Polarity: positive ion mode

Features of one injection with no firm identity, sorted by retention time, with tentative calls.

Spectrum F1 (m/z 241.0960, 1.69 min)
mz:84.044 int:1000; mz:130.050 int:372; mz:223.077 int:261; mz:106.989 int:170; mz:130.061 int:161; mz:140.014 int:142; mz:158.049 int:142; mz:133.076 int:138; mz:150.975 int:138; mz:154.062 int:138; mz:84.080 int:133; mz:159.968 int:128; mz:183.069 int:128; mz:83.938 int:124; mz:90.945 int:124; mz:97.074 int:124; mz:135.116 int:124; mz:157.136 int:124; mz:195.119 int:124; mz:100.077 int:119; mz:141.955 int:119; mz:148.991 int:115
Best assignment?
Low-mass fragments fit 100.077 C5H10NO+, 84.080 C5H10N+.

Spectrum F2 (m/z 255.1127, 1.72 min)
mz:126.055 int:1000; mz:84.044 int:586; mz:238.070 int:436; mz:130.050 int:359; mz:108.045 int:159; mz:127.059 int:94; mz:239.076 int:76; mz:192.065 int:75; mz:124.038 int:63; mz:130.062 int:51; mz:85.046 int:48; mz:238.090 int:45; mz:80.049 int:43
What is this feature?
Candidate ion formulas, none certain: C10H15N4O4+ (78% of fragment height).

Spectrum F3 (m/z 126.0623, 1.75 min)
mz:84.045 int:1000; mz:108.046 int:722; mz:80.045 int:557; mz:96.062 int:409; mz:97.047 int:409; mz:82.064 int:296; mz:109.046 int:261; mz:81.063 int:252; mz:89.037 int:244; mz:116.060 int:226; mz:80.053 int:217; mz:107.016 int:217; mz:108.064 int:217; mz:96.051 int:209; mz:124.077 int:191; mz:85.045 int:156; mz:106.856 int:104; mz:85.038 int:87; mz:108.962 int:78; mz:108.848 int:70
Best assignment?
Losses from the precursor: CH2O to 96.051.
